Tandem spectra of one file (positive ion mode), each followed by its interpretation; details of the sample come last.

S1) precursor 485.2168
**Weak (below 10%)** 108.0525 / 177.0082 / 251.0939 [C13H15O5+] / 260.1013 / 261.1090 [C13H18NaO4+] / 357.1394 / 483.2839
**Strong (above 10% of base peak)** 107.0494 [C7H7O+] / 158.9966 / 485.2178 [precursor]
What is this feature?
Tentatively OCC1OC(OC(CCCCc2ccc(O)cc2)CCc2ccc(O)cc2)C(O)C(O)C1O or a related isomer (C25H34O8, [M+Na]+). Estimated probability 0.55. tR 252 s.
Possible structures for C25H34O8 [M+Na]+ (probability): OCC1OC(OC(CCCCc2ccc(O)cc2)CCc2ccc(O)cc2)C(O)C(O)C1O: 0.47; none of these: 0.53

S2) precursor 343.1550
**Weak (below 10%)** 121.1002 [C9H13+] / 125.0947 / 149.0975 [C10H13O+] / 153.0912 [C9H13O2+] / 155.1080 [C9H15O2+] / 275.2025
**Strong (above 10% of base peak)** 105.0337 [C7H5O+] / 123.0807 [C8H11O+] / 163.0763 [C10H11O2+] / 193.1610
Identity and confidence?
Tentatively Di(propylene glycol) dibenzoate, CC(COCC(C)OC(=O)c1ccccc1)OC(=O)c1ccccc1 or a related isomer (C20H22O5, [M+H]+). Class: Benzene and substituted derivatives. Estimated probability 0.60. tR 260 s.
Possible structures for C20H22O5 [M+H]+ (probability): Di(propylene glycol) dibenzoate, CC(COCC(C)OC(=O)c1ccccc1)OC(=O)c1ccccc1: 0.40; 3-(3-benzoyloxypropoxy)propyl benzoate, O=C(OCCCOCCCOC(=O)c1ccccc1)c1ccccc1: 0.21; 2-(2-benzoyloxypropoxy)propyl benzoate, CC(COC(=O)c1ccccc1)OCC(C)OC(=O)c1ccccc1: 0.14; 2-(1-benzoyloxypropan-2-yloxy)propyl benzoate, CC(COC(=O)c1ccccc1)OC(C)COC(=O)c1ccccc1: 0.05; none of these: 0.20

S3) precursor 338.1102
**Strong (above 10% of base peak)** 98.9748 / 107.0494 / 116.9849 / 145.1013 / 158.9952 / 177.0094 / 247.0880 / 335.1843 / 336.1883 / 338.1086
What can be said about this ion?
Formula: undetermined. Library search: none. tR 253 s.

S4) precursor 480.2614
**Strong (above 10% of base peak)** 107.0491 [C7H7O+] / 123.0814 [C8H11O+] / 133.0870 [C6H13O3+] / 147.0793 [C10H11O+] / 189.1287 [C13H17O+] / 227.1299 [C12H19O4+] / 247.0911 / 283.1721 [C19H23O2+] / 284.1751 / 477.2491
What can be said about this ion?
[M+NH4]+ of C25H34O8; probably OCC1OC(OC(CCCCc2ccc(O)cc2)CCc2ccc(O)cc2)C(O)C(O)C1O or a near isomer. Estimated probability 0.74. tR 254 s.
Possible structures for C25H34O8 [M+NH4]+ (probability): OCC1OC(OC(CCCCc2ccc(O)cc2)CCc2ccc(O)cc2)C(O)C(O)C1O: 0.40; OCC1OC(Oc2ccc(CCCCC(O)CCc3ccc(O)cc3)cc2)C(O)C(O)C1O: 0.04; none of these: 0.56

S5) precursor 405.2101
**Strong (above 10% of base peak)** 97.1006 [C7H13+] / 123.0809 [C8H11O+] / 125.0589 [C7H9O2+] / 125.0950 [C8H13O+] / 143.0705 [C7H11O3+] / 189.1120 [C9H17O4+] / 199.0976 [C10H15O4+] / 217.1072 [C10H17O5+] / 227.1283 [C12H19O4+] / 245.1380 [C12H21O5+]
Identity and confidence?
Best ion formula, uncertain: C19H33O9+. tR 264 s.

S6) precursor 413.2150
**Weak (below 10%)** 109.1010 [C8H13+] / 131.0863 [C10H11+] / 137.0963 [C9H13O+] / 149.0961 [C10H13O+] / 153.0923 [C9H13O2+] / 351.1399 [C17H23N2O4S+] / 411.2004
**Strong (above 10% of base peak)** 291.1209 [C16H19O5+] / 411.1619 / 413.2150 [precursor]
What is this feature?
Best ion formula, uncertain: C20H33N2O5S+. This scan alone may not settle the call. Estimated probability 0.73. tR 265 s.

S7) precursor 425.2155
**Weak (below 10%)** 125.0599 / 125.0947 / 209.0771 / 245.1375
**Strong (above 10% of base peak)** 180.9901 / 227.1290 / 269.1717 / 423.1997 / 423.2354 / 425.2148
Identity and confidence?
Formula: undetermined. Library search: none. tR 265 s.

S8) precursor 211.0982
**Weak (below 10%)** 77.0384 [C6H5+] / 91.0553 [C7H7+] / 93.0706 [C7H9+] / 95.0853 [C7H11+] / 106.0374 / 107.0864 [C8H11+] / 150.0634
**Strong (above 10% of base peak)** 95.0490 [C6H7O+] / 105.0342 [C7H5O+] / 149.0605 [C9H9O2+]
Annotation?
Likely formula C11H14O4 ([M+H]+, ion C11H15O4+). Estimated probability 0.86. tR 249 s.
Possible structures for C11H14O4 [M+H]+ (probability): 2-(2-Hydroxyethoxy)ethyl benzoate, O=C(OCCOCCO)c1ccccc1: 0.17; 2-(methoxymethoxy)ethyl benzoate, COCOCCOC(=O)c1ccccc1: 0.05; none of these: 0.78

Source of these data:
Organism: Homo sapiens
Mass spectrometer: maXis
Study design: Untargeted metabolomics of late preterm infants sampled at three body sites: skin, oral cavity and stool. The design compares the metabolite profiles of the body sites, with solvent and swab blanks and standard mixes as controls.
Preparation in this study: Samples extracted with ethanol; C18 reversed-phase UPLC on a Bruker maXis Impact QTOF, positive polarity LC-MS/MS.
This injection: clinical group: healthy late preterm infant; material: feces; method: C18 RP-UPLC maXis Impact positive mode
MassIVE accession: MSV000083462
